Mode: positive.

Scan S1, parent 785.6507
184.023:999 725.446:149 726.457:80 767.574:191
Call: Best ion formula, uncertain: C45H90N2O6P+. tR 1318 s.

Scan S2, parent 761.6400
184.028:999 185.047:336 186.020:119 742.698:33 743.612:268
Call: Best ion formula, uncertain: C43H88N2O6P+. What was isolated is the M+2 isotope of that ion. tR 1323 s.

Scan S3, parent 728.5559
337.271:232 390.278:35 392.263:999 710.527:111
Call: Best ion formula, uncertain: C41H79NO7P+. A better scan would help confirm this. tR 1324 s.

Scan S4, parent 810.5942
146.982:999[C2H5NaO4P+] 184.073:175 265.252:23 467.253:65[C23H41NaO6P+] 605.550:546[C39H73O4+] 626.570:21 627.531:899 751.523:329[C41H77NaO8P+ (loss of C3H9N)] 810.597:145[C44H86NNaO8P+ (precursor)]
Call: Composition C44H86NNaO8P+; not identified further. A better scan would help confirm this. tR 1324 s.

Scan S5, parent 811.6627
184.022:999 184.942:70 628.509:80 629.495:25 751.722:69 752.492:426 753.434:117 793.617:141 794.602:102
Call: Best ion formula, uncertain: C47H92N2O6P+. A better scan would help confirm this. tR 1327 s.

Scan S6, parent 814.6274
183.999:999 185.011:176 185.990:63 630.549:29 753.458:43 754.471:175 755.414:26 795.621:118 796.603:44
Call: Best ion formula, uncertain: C46H89NO8P+. A better scan would help confirm this. tR 1328 s.

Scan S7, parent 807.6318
146.982:108[C2H5NaO4P+] 584.576:25 602.587:25 624.569:999 625.572:42 748.561:415[C42H80NNaO6P+ (loss of C3H9N)] 807.634:42[C45H89N2NaO6P+ (precursor)]
Call: Tentatively the lipid SM 40:2;O2 (C45H89N2O6P, [M+Na]+). tR 1333 s.

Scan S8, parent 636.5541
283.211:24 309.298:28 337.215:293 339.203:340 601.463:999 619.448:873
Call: Composition C39H74NO5+; not identified further. A better scan would help confirm this. Some main peaks are unassigned, so the spectrum may be mixed. tR 1342 s.

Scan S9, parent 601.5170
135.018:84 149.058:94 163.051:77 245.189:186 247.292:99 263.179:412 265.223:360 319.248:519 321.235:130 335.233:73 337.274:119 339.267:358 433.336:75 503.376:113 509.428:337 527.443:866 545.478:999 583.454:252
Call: Best ion formula, uncertain: C39H69O4+. Some main peaks are unassigned, so the spectrum may be mixed. tR 1344 s.

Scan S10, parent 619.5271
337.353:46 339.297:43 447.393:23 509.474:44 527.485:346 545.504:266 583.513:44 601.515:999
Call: Composition C39H71O5+; not identified further. A better scan would help confirm this. tR 1347 s.

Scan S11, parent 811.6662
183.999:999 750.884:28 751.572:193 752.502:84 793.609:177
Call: Best ion formula, uncertain: C47H92N2O6P+. A better scan would help confirm this. tR 1350 s.

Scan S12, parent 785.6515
183.991:999[C7H5O4P+•] 724.917:63 725.553:355 726.529:134 767.596:191
Call: Probably SM 40:2;O2, C45H89N2O6P, as [M+H]+. A better scan would help confirm this. tR 1353 s.

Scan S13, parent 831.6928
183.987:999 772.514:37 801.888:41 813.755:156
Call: Best ion formula, uncertain: C47H96N2O7P+. A better scan would help confirm this. tR 1355 s.

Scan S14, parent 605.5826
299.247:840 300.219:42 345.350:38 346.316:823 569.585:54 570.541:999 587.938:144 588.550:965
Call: Reads as inorganic or metal-containing ion. A better scan would help confirm this. tR 1359 s.

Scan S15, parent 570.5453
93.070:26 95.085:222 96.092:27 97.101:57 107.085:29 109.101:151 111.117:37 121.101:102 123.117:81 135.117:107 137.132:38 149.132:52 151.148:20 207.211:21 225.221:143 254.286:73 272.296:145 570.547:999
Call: Fragments with one fitting formula: 151.148 C11H19+, 149.132 C11H17+, 137.132 C10H17+, 135.117 C10H15+, 123.117 C9H15+, 121.101 C9H13+, 111.117 C8H15+, 109.101 C8H13+, 107.085 C8H11+, 97.101 C7H13+, 95.085 C7H11+, 93.070 C7H9+. tR 1359 s.

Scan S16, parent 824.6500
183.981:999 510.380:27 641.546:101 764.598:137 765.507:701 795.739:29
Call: Best ion formula, uncertain: C48H91NO7P+. A better scan would help confirm this. Some main peaks are unassigned, so the spectrum may be mixed. tR 1361 s.

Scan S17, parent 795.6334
146.982:130[C2H5NaO4P+] 572.577:25 590.589:25 612.569:999 736.561:477[C41H80NNaO6P+ (loss of C3H9N)] 795.635:42[C44H89N2NaO6P+ (precursor)]
Call: C44H89N2NaO6P+; most likely C44H89N2O6P as [M+Na]+. No structure assigned. tR 1364 s.

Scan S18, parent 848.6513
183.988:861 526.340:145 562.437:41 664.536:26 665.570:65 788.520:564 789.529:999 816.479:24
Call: Best ion formula, uncertain: C50H91NO7P+. A better scan would help confirm this. Some main peaks are unassigned, so the spectrum may be mixed. tR 1365 s.

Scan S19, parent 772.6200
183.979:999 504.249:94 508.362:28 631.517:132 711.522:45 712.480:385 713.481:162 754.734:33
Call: Probably PC O-36:2, C44H86NO7P, as [M+H]+. A better scan would help confirm this. tR 1366 s.

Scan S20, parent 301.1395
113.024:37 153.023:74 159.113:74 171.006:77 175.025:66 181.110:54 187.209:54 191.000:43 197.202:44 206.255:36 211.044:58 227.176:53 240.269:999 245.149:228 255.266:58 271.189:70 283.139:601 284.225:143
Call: Composition C16H22NaO4+; not identified further. Another ion of the same compound would help confirm this. tR 1371 s.

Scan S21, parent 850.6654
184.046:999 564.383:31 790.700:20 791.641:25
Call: Best ion formula, uncertain: C50H93NO7P+. A better scan would help confirm this. tR 1373 s.

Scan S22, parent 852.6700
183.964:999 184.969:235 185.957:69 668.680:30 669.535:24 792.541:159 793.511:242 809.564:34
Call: Tentatively the lipid PC O-42:5 (C50H92NO7P, [M+H]+). What was isolated is the M+2 isotope of that ion. tR 1374 s.

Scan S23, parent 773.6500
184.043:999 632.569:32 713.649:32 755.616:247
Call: Tentatively the lipid SM 39:1;O2 (C44H89N2O6P, [M+H]+). A better scan would help confirm this. tR 1376 s.

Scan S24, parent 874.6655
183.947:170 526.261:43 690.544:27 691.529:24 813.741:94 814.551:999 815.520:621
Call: Best ion formula, uncertain: C52H93NO7P+. A better scan would help confirm this. Some main peaks are unassigned, so the spectrum may be mixed. tR 1377 s.

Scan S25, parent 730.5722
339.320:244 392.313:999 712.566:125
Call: Composition C41H81NO7P+; not identified further. A better scan would help confirm this. tR 1378 s.

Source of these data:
Acquired on: LTQ Velos ETD
Study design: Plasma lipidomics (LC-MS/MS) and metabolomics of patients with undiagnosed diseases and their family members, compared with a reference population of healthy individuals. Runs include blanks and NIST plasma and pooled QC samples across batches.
Method: LC-MS/MS lipidomics, positive mode
Run type: pooled QC
Project: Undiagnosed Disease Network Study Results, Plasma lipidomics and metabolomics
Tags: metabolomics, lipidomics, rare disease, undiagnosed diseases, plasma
